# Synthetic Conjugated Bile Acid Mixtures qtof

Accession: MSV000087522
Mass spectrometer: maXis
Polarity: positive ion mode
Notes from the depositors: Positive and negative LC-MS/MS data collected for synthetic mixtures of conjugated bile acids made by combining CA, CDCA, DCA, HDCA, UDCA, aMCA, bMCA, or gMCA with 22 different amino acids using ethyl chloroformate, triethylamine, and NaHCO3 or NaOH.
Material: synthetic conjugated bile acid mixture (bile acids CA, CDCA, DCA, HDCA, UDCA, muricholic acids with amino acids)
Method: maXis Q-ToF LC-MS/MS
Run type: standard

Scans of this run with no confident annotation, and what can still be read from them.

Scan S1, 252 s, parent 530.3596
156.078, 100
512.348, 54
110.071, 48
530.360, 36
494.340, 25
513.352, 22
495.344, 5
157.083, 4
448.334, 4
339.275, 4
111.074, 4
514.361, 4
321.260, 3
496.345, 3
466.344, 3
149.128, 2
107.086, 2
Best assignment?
[M+H]+ of C30H47N3O5; probably His-DCA, CC(CCC(=O)NC(Cc1cnc[nH]1)C(=O)O)C1CCC2C3CCC4CC(O)CCC4(C)C3CC(O)C12C or a near isomer. Class: Steroids and steroid derivatives.
Peak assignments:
  110.071 = C5H8N3+
  156.078 = C6H10N3O2+
  448.334 = C29H42N3O+ (CH6O4 lost)
  494.340 = C30H44N3O3+ (2 H2O lost)
  512.348 = C30H46N3O4+ (H2O lost)
  530.360 = precursor

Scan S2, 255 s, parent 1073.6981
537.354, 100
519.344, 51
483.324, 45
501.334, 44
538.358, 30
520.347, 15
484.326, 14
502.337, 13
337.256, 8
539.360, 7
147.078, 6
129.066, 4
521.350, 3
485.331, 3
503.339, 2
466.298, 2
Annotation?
The ion is C58H97N4O14+.

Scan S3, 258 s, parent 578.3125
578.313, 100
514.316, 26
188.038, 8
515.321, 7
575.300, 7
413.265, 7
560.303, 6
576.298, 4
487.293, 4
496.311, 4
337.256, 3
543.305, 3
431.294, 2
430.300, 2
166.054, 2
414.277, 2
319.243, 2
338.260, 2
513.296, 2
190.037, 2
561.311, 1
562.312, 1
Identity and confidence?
Ion formula probably C29H49NNaO7S+. Class: Steroids and steroid derivatives.
Possible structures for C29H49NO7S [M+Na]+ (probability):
  CC(CCC(=O)NC(CCS(C)=O)C(=O)O)C1CCC2C3C(O)CC4CC(O)CCC4(C)C3CC(O)C12C (in silico) 0.09
  CC(CCC(=O)N1CCCC(S(=O)(=O)O)C1)C1CCC2C3C(O)CC4CC(O)CCC4(C)C3CC(O)C12C 0.03
  none of these 0.88
Peak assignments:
  166.054 = C5H12NO3S+
  190.037 = C6H8NO6+
  513.296 = C27H45O7S+ (C2H4NNa lost)
  514.316 = C28H45NNaO6+ (CH4OS lost)
  560.303 = C29H47NNaO6S+ (H2O lost)
  578.313 = precursor

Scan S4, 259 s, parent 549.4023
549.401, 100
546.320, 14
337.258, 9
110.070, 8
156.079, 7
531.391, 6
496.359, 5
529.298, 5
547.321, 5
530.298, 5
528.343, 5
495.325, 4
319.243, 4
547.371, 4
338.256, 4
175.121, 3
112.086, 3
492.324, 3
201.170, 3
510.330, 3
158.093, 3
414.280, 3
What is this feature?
Neutral losses: H2O to 531.391. No formula scored well. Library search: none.

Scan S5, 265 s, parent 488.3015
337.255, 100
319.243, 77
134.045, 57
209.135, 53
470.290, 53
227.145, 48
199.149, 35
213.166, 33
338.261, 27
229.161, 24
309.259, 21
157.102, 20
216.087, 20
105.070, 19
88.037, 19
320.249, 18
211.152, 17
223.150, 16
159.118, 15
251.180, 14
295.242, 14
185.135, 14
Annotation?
Ion formula probably C28H42NO6+. A better scan would help confirm this.
Possible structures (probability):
  Asp-bMCA, CC(CCC(=O)NC(CC(=O)O)C(=O)O)C1CCC2C3C(O)C(O)C4CC(O)CCC4(C)C3CCC12C as [M+H-2H2O]+ (in silico) 0.09
  7-oxoasparaginolithocholic acid, CC(CCC(=O)NC(CC(=O)O)C(=O)O)C1CCC2C3C(=O)CC4CC(O)CCC4(C)C3CCC12C as [M+H-H2O]+ 0.03
  none of these 0.88
Peak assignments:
  105.070 = C8H9+
  134.045 = C4H8NO4+
  157.102 = C12H13+
  159.118 = C12H15+
  185.135 = C14H17+
  199.149 = C15H19+
  209.135 = C16H17+
  213.166 = C16H21+
  216.087 = C9H14NO5+
  223.150 = C17H19+
  227.145 = C16H19O+
  229.161 = C16H21O+
  251.180 = C19H23+
  309.259 = C23H33+
  319.243 = C24H31+
  337.255 = C24H33O+
  470.290 = C28H40NO5+ (H2O lost)

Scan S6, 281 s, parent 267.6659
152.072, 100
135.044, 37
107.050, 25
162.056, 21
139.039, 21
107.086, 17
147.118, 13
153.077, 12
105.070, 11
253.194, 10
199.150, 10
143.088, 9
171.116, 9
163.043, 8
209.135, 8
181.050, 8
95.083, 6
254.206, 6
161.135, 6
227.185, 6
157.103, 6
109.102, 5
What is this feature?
No formula scored well. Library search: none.

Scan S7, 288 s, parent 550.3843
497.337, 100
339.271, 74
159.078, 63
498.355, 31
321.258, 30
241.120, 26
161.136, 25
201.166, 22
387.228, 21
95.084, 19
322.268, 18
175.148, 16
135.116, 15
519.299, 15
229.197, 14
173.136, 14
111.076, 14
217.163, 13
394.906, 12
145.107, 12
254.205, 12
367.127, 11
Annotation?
Tentatively Citrulline-UDCA, CC(CCC(=O)NC(CCCNC(N)=O)C(=O)O)C1CCC2C3C(O)CC4CC(O)CCC4(C)C3CCC12C or a related isomer (C30H51N3O6, [M+H]+). Class: Steroids and steroid derivatives.
Possible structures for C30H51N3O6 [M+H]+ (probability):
  Citrulline-DCA, CC(CCC(=O)NC(CCCNC(N)=O)C(=O)O)C1CCC2C3CCC4CC(O)CCC4(C)C3CC(O)C12C 0.07
  Citrulline-UDCA, CC(CCC(=O)NC(CCCNC(N)=O)C(=O)O)C1CCC2C3C(O)CC4CC(O)CCC4(C)C3CCC12C 0.06
  none of these 0.87
Peak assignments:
  159.078 = C6H11N2O3+
  175.148 = C13H19+
  201.166 = C15H21+
  229.197 = C17H25+
  241.120 = C11H17N2O4+
  321.258 = C19H33N2O2+
  339.271 = C24H35O+
  497.337 = C30H45N2O4+ (2 H2O + NH3 lost)
  498.355 = C26H48N3O6+ (C4H4 lost)

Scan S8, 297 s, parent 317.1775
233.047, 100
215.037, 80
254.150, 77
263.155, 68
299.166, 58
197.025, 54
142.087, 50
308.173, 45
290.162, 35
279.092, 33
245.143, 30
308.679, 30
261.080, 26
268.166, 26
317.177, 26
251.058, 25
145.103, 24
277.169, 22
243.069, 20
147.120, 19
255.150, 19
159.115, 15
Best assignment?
Ion formula probably C19H25O4+. This spectrum alone may not be enough to confirm it. Much of the strong signal is not assigned to this ion.

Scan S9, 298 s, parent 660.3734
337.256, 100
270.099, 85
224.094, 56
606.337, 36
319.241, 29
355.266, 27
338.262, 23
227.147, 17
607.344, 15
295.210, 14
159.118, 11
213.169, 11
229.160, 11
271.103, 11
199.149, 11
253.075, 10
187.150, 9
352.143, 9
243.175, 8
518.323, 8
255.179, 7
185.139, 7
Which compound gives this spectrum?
Tentatively CC(=O)OCOc1ccc(CC(NC(=O)CCC(C)C2CCC3C4C(O)CC5CC(O)CCC5(C)C4CC(O)C23C)C(=O)O)cc1O or a related isomer (C36H53NO10, [M+H]+). Class: Steroids and steroid derivatives.
Possible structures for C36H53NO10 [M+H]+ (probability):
  CC(=O)OCOc1ccc(CC(NC(=O)CCC(C)C2CCC3C4C(O)CC5CC(O)CCC5(C)C4CC(O)C23C)C(=O)O)cc1O 0.26
  none of these 0.74
Peak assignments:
  159.118 = C12H15+
  187.150 = C14H19+
  199.149 = C15H19+
  224.094 = C11H14NO4+
  229.160 = C16H21O+
  243.175 = C17H23O+
  255.179 = C18H23O+
  270.099 = C12H16NO6+
  295.210 = C21H27O+
  337.256 = C24H33O+
  352.143 = C17H22NO7+
  355.266 = C24H35O2+

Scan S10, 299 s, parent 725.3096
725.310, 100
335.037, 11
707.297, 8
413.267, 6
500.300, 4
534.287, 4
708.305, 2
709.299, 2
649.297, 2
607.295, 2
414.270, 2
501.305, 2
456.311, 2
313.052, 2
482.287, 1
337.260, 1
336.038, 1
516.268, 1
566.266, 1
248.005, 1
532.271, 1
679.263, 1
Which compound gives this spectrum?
Candidate ion formulas, none certain: C38H46FN2O11+ (100% of fragment height); C41H45N2O10+ (100% of fragment height). Top candidate: [M+H]+ of C38H45FN2O11. Under C38H46FN2O11+: fragments: 707.297 C38H44FN2O10+, 679.263 C37H40FO11+, 649.297 C36H42FN2O8+, 566.266 C28H40NO11+. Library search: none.

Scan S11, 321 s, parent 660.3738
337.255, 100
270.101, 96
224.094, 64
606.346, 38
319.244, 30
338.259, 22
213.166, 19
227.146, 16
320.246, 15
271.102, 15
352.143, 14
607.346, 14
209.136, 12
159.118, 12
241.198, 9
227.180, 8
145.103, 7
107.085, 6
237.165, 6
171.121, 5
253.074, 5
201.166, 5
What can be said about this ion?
Ion formula probably C36H54NO10+. Class: Steroids and steroid derivatives.
Peak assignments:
  107.085 = C8H11+
  145.103 = C11H13+
  159.118 = C12H15+
  201.166 = C15H21+
  209.136 = C16H17+
  213.166 = C16H21+
  224.094 = C11H14NO4+
  227.146 = C16H19O+
  227.180 = C17H23+
  237.165 = C18H21+
  241.198 = C18H25+
  253.074 = C12H13O6+
  270.101 = C12H16NO6+
  319.244 = C24H31+
  337.255 = C24H33O+
  352.143 = C17H22NO7+
  606.346 = C36H48NO7+ (3 H2O lost)

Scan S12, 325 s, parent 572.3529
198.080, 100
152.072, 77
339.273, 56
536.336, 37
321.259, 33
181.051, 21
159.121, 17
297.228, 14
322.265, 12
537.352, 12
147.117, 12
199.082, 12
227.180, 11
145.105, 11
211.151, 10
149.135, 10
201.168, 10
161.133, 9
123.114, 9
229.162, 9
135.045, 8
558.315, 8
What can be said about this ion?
Neutral losses: 2 H2O to 536.336. No formula scored well. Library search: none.

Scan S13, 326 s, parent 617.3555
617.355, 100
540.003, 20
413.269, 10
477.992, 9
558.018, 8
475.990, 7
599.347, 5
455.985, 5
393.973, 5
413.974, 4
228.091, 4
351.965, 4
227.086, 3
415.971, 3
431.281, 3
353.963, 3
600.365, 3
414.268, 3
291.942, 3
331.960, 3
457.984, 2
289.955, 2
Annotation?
The ion is C35H50N2NaO6+. A better scan would help confirm this.

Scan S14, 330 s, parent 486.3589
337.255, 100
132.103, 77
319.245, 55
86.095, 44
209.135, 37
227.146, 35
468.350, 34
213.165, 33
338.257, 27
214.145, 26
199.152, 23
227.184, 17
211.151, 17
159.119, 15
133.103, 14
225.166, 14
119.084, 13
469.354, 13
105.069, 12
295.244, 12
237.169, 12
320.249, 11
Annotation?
[M+H-2H2O]+ of C30H51NO6; probably Leucocholic acid, CC(C)CC(NC(=O)CCC(C)C1CCC2C3C(O)CC4CC(O)CCC4(C)C3CC(O)C12C)C(=O)O or a near isomer. Class: Steroids and steroid derivatives.
Possible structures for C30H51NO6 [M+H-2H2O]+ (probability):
  Leucocholic acid, CC(C)CC(NC(=O)CCC(C)C1CCC2C3C(O)CC4CC(O)CCC4(C)C3CC(O)C12C)C(=O)O 0.46
  Ile-CA, CCC(C)C(NC(=O)CCC(C)C1CCC2C3C(O)CC4CC(O)CCC4(C)C3CC(O)C12C)C(=O)O 0.21
  none of these 0.33
Peak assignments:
  105.069 = C8H9+
  132.103 = C6H14NO2+
  133.103 = C10H13+
  159.119 = C12H15+
  209.135 = C16H17+
  211.151 = C16H19+
  213.165 = C16H21+
  214.145 = C11H20NO3+
  225.166 = C17H21+
  227.146 = C16H19O+
  295.244 = C22H31+
  337.255 = C24H33O+
  468.350 = C30H46NO3+ (H2O lost)

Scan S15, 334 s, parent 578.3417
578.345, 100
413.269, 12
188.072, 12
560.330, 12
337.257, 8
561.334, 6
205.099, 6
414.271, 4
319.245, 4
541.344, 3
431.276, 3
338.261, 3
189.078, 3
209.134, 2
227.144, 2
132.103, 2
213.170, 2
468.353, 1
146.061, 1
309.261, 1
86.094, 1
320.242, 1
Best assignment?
[M+Na]+ of C33H49NO6: Phe-CA, CC(CCC(=O)NC(Cc1ccccc1)C(=O)O)C1CCC2C3C(O)CC4CC(O)CCC4(C)C3CC(O)C12C, or an isomer much like it. Class: Steroids and steroid derivatives. A better scan would help confirm this.
Possible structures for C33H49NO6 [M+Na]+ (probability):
  Phe-CA, CC(CCC(=O)NC(Cc1ccccc1)C(=O)O)C1CCC2C3C(O)CC4CC(O)CCC4(C)C3CC(O)C12C 0.24
  none of these 0.76
Peak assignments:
  132.103 = C6H14NO2+
  146.061 = C9H8NO+
  188.072 = C11H10NO2+
  209.134 = C16H17+
  309.261 = C23H33+
  319.245 = C24H31+
  320.242 = C23H30N+
  337.257 = C24H33O+
  468.353 = C30H46NO3+
  578.345 = precursor
